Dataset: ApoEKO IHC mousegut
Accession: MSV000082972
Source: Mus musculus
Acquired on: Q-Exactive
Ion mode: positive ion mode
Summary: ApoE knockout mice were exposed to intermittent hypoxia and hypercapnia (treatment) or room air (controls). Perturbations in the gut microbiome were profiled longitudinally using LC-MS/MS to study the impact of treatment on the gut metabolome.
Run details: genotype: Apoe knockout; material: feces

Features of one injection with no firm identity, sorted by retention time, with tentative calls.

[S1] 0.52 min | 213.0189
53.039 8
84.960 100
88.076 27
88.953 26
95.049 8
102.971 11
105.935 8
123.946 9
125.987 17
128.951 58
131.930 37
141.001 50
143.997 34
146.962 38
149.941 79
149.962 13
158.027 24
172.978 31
Likely inorganic or metal-containing ion. Confidence 0.80.

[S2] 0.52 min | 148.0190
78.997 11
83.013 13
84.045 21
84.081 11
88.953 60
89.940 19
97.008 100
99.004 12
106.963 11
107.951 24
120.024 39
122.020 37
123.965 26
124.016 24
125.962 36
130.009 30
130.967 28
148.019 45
Losses from the precursor: H2O to 130.009, CO to 120.024.

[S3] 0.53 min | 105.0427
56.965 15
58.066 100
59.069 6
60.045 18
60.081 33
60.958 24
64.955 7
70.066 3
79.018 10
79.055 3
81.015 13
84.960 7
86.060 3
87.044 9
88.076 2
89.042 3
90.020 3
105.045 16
The ion is C4H6N2Na+. Another ion of the same compound would help confirm this.

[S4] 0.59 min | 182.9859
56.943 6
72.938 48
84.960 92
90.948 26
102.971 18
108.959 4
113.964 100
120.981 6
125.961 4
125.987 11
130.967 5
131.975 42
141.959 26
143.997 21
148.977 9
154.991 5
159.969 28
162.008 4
Likely inorganic or metal-containing ion. Confidence 0.80.

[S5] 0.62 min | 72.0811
55.055 71 C4H7+
56.050 2
56.058 3
57.058 23
72.081 100 C4H10N+ precursor
The ion is C4H10N+. Confidence 1.00.

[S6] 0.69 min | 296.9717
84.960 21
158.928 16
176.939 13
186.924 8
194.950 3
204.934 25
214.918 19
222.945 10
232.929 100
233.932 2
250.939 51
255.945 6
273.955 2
Likely inorganic or metal-containing ion. Confidence 0.80.

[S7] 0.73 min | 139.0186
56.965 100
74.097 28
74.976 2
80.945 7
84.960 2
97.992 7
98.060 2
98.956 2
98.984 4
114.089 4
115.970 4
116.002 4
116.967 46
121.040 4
Likely calcium adduct ion: CaC4H7N2O+. Confidence 0.55.

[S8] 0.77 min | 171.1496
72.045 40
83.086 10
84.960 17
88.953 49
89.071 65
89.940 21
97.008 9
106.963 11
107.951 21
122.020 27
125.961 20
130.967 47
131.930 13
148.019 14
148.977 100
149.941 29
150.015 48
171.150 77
The ion is C9H19N2O+. Some main peaks are unassigned, so the spectrum may be mixed.
